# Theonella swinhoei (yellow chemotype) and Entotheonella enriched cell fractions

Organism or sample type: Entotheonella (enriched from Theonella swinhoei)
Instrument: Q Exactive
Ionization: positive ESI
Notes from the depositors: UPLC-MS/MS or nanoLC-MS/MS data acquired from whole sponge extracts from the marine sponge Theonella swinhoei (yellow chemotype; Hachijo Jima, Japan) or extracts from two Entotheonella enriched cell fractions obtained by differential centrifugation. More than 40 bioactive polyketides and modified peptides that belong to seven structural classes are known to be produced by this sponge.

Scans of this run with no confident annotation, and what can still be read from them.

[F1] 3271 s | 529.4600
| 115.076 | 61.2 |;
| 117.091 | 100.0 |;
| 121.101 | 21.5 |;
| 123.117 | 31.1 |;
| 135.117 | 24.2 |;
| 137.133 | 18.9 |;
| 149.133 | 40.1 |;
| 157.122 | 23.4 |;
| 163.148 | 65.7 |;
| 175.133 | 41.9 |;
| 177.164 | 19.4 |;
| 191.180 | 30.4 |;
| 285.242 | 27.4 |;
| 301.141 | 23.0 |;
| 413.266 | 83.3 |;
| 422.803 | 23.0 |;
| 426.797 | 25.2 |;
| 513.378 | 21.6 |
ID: Small ions: 149.133 C11H17+, 137.133 C10H17+, 135.117 C10H15+, 123.117 C9H15+, 121.101 C9H13+, 117.091 C6H13O2+, 115.076 C6H11O2+.

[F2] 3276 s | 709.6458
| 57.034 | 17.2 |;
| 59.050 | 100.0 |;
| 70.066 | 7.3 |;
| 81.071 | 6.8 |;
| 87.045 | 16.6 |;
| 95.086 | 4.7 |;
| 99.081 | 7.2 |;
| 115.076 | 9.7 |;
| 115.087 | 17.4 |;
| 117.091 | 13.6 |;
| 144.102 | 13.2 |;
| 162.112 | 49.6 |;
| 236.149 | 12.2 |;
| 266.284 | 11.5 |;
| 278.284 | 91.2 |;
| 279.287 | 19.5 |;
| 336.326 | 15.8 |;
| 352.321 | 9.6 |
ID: Small ions: 117.091 C6H13O2+, 115.087 C5H11N2O+, 115.076 C6H11O2+, 99.081 C6H11O+, 87.045 C4H7O2+, 81.071 C6H9+, 70.066 C4H8N+, 59.050 C3H7O+.

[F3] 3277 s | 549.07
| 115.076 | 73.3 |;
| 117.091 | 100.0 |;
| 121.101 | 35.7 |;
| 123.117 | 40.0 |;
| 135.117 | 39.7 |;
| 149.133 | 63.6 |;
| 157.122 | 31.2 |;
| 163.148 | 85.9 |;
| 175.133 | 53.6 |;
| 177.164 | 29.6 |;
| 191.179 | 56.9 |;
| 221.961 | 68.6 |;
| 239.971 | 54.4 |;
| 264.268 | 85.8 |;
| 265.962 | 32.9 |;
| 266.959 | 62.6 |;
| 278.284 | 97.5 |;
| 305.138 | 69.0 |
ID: Small ions: 163.148 C12H19+, 149.133 C11H17+, 135.117 C10H15+, 123.117 C9H15+, 121.101 C9H13+, 117.091 C6H13O2+, 115.076 C6H11O2+.

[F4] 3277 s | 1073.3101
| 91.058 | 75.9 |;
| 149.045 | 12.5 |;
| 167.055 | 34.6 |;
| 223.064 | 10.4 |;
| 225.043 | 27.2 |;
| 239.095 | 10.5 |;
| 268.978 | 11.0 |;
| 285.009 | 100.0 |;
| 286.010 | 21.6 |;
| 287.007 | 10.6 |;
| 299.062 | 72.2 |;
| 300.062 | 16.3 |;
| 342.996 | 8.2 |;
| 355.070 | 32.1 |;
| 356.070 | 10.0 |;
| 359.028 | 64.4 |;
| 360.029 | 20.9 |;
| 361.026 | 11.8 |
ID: Likely siloxane background ion.

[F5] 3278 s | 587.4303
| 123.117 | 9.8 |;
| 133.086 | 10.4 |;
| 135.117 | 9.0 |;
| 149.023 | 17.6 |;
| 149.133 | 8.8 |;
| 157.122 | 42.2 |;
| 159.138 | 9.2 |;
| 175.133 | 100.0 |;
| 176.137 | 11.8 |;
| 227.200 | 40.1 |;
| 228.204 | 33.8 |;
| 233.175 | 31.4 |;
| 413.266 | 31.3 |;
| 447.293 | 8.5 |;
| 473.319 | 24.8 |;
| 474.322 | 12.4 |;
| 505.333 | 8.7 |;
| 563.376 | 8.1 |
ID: Small ions: 149.133 C11H17+, 135.117 C10H15+, 123.117 C9H15+.

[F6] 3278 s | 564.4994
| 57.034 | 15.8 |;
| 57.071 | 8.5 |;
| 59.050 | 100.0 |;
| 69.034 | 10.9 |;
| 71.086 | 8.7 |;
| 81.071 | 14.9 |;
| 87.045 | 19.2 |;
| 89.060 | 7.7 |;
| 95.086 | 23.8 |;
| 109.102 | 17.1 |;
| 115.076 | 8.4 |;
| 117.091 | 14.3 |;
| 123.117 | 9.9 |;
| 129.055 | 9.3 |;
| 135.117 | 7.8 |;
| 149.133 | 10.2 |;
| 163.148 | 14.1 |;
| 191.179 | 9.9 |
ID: Small ions: 149.133 C11H17+, 135.117 C10H15+, 129.055 C6H9O3+, 123.117 C9H15+, 117.091 C6H13O2+, 115.076 C6H11O2+, 109.102 C8H13+, 95.086 C7H11+, 89.060 C4H9O2+, 87.045 C4H7O2+, 81.071 C6H9+, 71.086 C5H11+, 69.034 C4H5O+, 59.050 C3H7O+, 57.034 C3H5O+.

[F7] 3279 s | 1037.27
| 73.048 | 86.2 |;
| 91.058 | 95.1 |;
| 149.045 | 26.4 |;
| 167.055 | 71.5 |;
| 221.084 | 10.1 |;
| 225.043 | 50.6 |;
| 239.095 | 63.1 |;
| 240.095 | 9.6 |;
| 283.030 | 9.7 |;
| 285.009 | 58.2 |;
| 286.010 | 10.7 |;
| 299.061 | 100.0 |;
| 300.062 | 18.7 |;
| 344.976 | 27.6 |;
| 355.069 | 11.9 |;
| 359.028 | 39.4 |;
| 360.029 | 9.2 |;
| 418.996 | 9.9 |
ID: Likely siloxane background ion.

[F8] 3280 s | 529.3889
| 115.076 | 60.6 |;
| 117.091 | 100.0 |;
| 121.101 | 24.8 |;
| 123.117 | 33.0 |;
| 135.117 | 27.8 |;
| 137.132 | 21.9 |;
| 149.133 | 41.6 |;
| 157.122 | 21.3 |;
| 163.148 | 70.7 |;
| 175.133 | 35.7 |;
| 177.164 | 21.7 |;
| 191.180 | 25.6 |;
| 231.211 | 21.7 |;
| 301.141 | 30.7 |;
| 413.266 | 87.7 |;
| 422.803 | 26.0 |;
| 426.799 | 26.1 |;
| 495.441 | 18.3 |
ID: Small ions: 149.133 C11H17+, 135.117 C10H15+, 123.117 C9H15+, 121.101 C9H13+, 117.091 C6H13O2+, 115.076 C6H11O2+.

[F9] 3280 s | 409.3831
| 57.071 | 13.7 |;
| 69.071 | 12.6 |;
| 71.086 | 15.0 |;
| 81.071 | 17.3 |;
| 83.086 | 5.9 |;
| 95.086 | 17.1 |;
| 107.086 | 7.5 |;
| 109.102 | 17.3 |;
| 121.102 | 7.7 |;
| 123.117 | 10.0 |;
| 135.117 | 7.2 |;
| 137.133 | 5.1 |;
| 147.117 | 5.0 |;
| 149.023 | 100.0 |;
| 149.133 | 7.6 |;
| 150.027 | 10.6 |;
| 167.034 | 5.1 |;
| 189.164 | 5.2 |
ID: Small ions: 149.133 C11H17+, 147.117 C11H15+, 137.133 C10H17+, 135.117 C10H15+, 123.117 C9H15+, 121.102 C9H13+, 109.102 C8H13+, 107.086 C8H11+, 95.086 C7H11+, 83.086 C6H11+, 81.071 C6H9+, 71.086 C5H11+, 69.071 C5H9+.

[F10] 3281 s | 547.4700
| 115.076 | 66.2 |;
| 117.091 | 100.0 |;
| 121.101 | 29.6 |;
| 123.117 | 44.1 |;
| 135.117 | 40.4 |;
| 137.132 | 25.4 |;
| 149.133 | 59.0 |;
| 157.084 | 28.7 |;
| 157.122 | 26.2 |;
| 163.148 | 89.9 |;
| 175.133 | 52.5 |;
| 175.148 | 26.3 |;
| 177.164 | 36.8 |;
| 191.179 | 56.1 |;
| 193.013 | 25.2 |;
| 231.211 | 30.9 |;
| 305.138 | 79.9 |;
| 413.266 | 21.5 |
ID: Small ions: 149.133 C11H17+, 135.117 C10H15+, 123.117 C9H15+, 121.101 C9H13+, 117.091 C6H13O2+, 115.076 C6H11O2+.

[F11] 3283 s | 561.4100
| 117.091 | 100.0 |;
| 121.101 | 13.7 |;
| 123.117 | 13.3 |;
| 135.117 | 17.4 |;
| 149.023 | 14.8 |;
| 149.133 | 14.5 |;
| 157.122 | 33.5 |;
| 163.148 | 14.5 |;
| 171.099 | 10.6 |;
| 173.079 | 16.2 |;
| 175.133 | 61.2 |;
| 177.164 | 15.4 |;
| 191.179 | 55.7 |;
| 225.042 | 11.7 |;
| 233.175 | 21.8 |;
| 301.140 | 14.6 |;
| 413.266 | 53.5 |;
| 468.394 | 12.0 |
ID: Small ions: 135.117 C10H15+, 123.117 C9H15+, 121.101 C9H13+, 117.091 C6H13O2+.

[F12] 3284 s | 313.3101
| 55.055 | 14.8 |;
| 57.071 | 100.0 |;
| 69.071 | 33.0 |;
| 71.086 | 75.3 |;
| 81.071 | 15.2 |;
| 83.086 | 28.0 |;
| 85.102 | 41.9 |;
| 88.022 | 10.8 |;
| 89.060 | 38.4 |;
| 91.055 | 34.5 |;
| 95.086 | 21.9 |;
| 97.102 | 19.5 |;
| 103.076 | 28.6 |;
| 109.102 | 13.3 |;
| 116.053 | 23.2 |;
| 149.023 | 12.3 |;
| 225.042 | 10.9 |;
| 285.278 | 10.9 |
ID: Small ions: 109.102 C8H13+, 103.076 C5H11O2+, 97.102 C7H13+, 95.086 C7H11+, 91.055 C7H7+, 89.060 C4H9O2+, 85.102 C6H13+, 83.086 C6H11+, 81.071 C6H9+, 71.086 C5H11+, 69.071 C5H9+.

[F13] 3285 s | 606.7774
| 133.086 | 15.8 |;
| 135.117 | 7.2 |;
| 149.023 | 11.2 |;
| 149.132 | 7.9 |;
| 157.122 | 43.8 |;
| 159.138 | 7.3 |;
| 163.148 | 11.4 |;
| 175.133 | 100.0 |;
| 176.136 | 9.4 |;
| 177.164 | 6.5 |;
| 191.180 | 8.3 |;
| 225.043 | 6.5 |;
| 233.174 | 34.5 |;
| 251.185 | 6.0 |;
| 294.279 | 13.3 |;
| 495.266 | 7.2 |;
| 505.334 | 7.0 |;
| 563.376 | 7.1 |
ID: Small ions: 135.117 C10H15+.

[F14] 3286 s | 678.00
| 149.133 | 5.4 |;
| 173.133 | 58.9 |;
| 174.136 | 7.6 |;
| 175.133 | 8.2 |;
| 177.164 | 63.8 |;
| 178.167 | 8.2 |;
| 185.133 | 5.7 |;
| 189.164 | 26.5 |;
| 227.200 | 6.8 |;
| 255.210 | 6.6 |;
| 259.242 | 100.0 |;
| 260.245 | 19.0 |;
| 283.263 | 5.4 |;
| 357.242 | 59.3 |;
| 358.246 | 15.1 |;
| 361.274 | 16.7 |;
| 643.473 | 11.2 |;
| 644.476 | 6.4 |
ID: Small ions: 173.133 C13H17+, 149.133 C11H17+.

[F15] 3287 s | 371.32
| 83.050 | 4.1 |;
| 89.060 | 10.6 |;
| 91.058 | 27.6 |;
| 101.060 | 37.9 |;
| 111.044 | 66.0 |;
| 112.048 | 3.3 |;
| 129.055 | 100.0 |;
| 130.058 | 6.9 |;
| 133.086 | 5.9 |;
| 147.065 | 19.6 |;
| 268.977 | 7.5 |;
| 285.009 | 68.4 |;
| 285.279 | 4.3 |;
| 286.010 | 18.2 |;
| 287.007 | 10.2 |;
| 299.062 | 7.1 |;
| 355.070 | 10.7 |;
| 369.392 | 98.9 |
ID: Likely siloxane background ion.

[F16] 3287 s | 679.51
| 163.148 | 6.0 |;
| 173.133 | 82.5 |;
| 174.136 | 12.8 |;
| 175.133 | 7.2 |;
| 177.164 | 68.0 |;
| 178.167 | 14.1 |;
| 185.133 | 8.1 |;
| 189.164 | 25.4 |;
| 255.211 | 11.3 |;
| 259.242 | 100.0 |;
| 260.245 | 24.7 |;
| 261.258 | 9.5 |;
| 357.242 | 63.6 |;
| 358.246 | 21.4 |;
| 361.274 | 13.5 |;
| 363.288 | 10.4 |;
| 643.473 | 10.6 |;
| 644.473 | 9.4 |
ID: Best ion formula, uncertain: C43H68NO5+. What was isolated is the M+1 isotope of that ion.

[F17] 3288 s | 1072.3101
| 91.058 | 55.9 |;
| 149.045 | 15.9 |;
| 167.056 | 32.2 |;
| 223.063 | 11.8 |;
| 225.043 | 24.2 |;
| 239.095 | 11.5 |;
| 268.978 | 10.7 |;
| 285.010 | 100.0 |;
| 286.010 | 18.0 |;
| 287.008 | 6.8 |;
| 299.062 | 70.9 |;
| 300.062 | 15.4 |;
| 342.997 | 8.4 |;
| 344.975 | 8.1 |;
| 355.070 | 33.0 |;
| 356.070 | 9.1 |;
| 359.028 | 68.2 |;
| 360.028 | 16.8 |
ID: Likely siloxane background ion.

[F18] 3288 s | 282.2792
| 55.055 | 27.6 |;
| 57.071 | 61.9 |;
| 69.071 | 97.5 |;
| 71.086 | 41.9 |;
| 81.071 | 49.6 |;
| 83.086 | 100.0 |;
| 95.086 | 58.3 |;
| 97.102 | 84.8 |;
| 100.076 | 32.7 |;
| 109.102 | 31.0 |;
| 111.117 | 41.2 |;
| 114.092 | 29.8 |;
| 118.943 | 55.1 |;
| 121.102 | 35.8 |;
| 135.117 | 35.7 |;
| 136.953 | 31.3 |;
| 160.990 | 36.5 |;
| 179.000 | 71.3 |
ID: Small ions: 114.092 C6H12NO+, 111.117 C8H15+, 109.102 C8H13+, 100.076 C5H10NO+, 97.102 C7H13+, 95.086 C7H11+, 83.086 C6H11+, 81.071 C6H9+, 71.086 C5H11+, 69.071 C5H9+.

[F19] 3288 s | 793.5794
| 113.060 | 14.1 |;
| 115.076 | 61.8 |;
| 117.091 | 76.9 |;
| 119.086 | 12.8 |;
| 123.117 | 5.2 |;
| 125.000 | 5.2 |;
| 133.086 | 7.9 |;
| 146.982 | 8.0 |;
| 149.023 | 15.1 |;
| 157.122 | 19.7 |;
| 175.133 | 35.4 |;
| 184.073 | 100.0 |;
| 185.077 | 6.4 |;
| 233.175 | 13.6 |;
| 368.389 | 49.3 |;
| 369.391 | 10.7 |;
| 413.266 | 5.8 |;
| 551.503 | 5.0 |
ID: Small ions: 123.117 C9H15+, 119.086 C9H11+, 117.091 C6H13O2+, 115.076 C6H11O2+, 113.060 C6H9O2+.

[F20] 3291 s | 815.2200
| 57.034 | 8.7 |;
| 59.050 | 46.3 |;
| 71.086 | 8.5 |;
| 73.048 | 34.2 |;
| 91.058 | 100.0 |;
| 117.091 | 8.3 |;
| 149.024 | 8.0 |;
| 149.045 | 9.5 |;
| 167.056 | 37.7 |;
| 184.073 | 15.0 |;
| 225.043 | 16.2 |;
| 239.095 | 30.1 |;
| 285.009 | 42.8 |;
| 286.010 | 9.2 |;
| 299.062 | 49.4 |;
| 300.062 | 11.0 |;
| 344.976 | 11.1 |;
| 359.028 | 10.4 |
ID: Small ions: 117.091 C6H13O2+, 71.086 C5H11+, 59.050 C3H7O+.

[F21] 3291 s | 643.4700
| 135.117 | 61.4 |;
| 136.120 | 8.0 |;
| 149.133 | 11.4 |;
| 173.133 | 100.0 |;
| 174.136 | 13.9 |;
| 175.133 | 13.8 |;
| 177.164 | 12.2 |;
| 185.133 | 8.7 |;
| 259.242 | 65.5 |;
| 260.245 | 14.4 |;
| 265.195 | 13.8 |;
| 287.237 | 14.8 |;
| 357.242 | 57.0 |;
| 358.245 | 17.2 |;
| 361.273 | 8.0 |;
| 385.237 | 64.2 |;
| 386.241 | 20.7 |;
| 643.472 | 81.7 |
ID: Small ions: 149.133 C11H17+, 135.117 C10H15+.

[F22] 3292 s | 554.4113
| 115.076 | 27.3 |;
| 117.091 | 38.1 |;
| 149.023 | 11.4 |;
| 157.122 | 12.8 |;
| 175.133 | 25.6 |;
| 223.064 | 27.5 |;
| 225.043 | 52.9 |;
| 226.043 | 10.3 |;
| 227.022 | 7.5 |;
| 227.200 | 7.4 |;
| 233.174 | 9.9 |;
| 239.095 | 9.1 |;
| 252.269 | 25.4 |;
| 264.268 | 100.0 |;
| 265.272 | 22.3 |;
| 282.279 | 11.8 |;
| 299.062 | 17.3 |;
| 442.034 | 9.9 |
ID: Small ions: 117.091 C6H13O2+, 115.076 C6H11O2+.

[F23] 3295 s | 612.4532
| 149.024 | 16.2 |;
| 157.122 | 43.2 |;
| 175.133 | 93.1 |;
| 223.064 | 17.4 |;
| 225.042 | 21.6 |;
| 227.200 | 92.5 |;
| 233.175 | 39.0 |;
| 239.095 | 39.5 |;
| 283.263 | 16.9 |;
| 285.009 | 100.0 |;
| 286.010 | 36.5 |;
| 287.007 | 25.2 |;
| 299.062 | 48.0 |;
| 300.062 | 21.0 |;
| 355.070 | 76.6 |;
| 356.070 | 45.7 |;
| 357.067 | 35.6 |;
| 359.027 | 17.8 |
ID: Likely siloxane background ion. A better scan would help confirm this.

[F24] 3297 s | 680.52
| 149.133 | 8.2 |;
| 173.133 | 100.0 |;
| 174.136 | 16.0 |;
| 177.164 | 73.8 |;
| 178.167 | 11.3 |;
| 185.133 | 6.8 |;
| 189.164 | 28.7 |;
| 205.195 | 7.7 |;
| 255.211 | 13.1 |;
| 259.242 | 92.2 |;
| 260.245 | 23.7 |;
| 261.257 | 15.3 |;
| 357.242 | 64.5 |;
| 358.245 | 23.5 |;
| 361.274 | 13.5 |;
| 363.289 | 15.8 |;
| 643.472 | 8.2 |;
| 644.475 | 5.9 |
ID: Small ions: 173.133 C13H17+, 149.133 C11H17+.

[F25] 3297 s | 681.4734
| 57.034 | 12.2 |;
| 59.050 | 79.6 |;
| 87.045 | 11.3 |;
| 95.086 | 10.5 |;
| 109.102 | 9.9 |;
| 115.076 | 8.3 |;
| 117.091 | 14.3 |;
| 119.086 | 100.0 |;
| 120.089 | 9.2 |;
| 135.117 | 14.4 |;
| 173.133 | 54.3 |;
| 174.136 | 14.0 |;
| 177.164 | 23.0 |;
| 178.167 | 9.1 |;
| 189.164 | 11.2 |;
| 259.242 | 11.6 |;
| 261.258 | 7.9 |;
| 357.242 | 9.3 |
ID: Small ions: 173.133 C13H17+, 135.117 C10H15+, 119.086 C9H11+, 117.091 C6H13O2+, 115.076 C6H11O2+, 109.102 C8H13+, 95.086 C7H11+, 87.045 C4H7O2+.
